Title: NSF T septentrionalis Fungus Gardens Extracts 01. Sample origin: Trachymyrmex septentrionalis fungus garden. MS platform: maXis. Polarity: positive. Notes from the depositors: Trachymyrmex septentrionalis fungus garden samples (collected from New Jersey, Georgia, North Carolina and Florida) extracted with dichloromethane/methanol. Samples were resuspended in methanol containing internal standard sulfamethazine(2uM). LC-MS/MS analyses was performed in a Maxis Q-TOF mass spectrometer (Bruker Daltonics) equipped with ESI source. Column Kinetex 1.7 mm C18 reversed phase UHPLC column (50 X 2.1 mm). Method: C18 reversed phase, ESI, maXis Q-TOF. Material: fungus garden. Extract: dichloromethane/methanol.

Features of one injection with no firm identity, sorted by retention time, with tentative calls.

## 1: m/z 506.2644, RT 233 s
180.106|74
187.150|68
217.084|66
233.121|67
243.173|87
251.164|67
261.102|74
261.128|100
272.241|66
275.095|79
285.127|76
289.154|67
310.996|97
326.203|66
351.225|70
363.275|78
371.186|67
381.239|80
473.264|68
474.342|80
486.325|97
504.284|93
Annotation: Tentative composition C29H36N3O5+.

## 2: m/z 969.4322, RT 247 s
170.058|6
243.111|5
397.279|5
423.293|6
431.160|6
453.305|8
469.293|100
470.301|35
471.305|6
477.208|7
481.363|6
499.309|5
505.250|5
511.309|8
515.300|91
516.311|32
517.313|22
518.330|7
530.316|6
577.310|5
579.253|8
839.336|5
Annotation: Tentative composition C47H69O21+. (p = 0.54).
Peaks: 839.336: C40H55O19+; 517.313: C30H45O7+; 515.300: C30H43O7+; 511.309: C24H47O11+; 499.309: C23H47O11+; 470.301: C29H42O5+•; 469.293: C29H41O5+; 453.305: C22H45O9+; 423.293: C21H43O8+; 397.279: C19H41O8+

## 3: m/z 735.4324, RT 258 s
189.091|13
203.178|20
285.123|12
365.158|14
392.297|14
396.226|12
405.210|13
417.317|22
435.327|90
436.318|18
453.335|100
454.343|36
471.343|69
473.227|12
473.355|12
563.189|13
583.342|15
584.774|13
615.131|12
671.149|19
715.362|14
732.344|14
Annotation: Tentative composition C40H63O12+.

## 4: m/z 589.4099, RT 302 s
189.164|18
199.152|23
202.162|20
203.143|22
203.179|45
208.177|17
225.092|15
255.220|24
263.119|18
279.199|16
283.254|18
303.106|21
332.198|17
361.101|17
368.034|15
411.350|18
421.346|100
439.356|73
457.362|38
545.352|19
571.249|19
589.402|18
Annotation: The ion is C35H57O7+. Much of the strong signal is not assigned to this ion.

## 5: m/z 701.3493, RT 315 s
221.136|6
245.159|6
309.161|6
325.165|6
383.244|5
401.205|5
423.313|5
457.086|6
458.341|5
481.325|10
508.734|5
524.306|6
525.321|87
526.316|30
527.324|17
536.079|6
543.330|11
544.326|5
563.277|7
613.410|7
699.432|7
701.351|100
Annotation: Tentative composition C36H54NaO12+. (p = 0.81).
Peaks: 701.351: C36H54NaO12+ (precursor); 383.244: C21H35O6+; 325.165: C17H25O6+

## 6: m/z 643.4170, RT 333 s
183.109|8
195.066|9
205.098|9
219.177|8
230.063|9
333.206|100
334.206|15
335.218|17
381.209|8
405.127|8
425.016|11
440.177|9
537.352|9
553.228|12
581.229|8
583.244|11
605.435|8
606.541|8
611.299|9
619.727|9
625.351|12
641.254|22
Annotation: Tentative composition C36H60NaO8+. (p = 0.57).
Peaks: 537.352: C32H50NaO5+; 335.218: C18H32NaO4+; 333.206: C20H29O4+; 195.066: C10H11O4+

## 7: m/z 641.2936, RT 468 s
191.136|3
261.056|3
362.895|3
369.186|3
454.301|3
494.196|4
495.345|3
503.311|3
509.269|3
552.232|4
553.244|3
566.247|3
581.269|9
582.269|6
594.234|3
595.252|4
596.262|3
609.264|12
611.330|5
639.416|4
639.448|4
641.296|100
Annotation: Precursor loses C2H6O to 595.252.

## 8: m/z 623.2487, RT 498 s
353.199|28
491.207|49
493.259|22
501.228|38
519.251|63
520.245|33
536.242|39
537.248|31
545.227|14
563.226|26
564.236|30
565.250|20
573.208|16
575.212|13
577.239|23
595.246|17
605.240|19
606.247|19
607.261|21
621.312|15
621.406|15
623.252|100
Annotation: Tentative composition C35H35N4O7+. (p = 0.81).
Possible structures for C35H34N4O7 [M+H]+ (probability): CCC1=C(C)c2cc3nc(cc4[nH]c(c5c6[nH]c(cc1n2)c(C)c6C(=O)OC5=O)C(CCC(=O)OC)C4C)C(C)=C3C=CC(=O)O 0.14; other 0.86
Peaks: 623.252: C35H35N4O7+ (precursor); 606.247: C35H34N4O6+•; 605.240: C35H33N4O6+; 563.226: C33H31N4O5+; 545.227: C31H33N2O7+; 537.248: C32H33N4O4+; 536.242: C34H34NO5+; 493.259: C31H33N4O2+; 491.207: C30H27N4O3+; 353.199: C25H25N2+

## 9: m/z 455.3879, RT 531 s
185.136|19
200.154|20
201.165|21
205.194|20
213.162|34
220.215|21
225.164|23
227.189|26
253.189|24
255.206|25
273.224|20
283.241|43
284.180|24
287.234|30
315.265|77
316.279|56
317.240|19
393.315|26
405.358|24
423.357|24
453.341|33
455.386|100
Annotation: Tentative composition C31H51O2+. Much of the strong signal is not assigned to this ion.

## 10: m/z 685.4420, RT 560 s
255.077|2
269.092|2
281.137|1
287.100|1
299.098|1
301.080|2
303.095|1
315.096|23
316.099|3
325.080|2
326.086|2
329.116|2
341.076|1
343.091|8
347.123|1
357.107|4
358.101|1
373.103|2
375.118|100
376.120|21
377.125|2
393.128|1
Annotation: Tentative formulas, best first: C39H61N2O8+ (97% of fragment height).

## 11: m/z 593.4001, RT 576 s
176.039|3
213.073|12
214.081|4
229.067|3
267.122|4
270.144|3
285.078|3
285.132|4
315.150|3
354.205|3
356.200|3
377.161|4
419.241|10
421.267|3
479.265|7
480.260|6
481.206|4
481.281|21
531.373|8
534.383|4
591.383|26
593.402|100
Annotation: Tentative composition C32H58NaO8+. This scan alone may not settle the call.

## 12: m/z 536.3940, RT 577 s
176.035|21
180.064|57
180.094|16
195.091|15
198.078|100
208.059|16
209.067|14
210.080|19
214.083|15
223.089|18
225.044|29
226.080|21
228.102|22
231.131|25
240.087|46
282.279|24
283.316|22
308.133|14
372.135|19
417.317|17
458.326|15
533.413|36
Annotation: Tentative composition C31H54NO6+. This scan alone may not settle the call.

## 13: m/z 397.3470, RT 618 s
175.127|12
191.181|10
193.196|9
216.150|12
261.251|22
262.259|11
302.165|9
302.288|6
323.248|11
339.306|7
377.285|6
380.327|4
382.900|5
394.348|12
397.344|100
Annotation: Tentative composition C28H45O+. This scan alone may not settle the call.

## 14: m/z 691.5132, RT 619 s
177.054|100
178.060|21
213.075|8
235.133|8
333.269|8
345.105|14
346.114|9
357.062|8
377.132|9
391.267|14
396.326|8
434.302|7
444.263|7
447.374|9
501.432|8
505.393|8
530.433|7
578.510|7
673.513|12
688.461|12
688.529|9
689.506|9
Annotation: Tentative composition C41H71O8+. (p = 0.57).
Peaks: 501.432: C33H57O3+; 391.267: C20H39O7+; 235.133: C14H19O3+; 213.075: C10H13O5+; 177.054: C10H9O3+

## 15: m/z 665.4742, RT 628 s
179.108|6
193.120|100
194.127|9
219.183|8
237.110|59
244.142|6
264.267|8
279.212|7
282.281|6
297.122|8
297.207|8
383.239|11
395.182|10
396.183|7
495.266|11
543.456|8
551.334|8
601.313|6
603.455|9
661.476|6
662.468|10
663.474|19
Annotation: Tentative composition C40H66NaO6+. Another ion of the same compound would help confirm this. (p = 0.50).
Peaks: 551.334: C32H48NaO6+; 543.456: C39H59O+; 395.182: C22H28NaO5+; 383.239: C19H36NaO6+; 297.207: C17H29O4+; 237.110: C11H18NaO4+; 193.120: C10H18NaO2+

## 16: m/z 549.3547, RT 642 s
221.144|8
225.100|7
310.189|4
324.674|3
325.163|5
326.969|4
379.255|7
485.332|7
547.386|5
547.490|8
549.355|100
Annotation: Tentative composition C33H50NaO5+. Another ion of the same compound would help confirm this.

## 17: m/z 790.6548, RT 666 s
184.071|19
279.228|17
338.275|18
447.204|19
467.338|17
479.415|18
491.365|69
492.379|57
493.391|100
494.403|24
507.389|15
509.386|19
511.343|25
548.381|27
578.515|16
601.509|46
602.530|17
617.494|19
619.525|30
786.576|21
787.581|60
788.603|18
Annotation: Tentative composition C48H88NO7+.

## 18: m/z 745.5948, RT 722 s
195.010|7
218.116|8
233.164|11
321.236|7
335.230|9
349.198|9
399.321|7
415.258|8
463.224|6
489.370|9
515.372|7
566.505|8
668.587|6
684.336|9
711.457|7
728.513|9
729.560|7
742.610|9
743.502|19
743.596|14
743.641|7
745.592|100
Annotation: Tentative composition C44H82NaO7+. Another ion of the same compound would help confirm this.

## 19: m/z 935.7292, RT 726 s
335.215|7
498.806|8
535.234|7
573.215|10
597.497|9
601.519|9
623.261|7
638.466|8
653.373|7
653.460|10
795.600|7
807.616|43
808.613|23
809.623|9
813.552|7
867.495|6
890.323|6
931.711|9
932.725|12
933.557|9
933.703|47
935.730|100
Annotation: Tentative composition C57H100NaO8+. This spectrum alone may not be enough to confirm it.
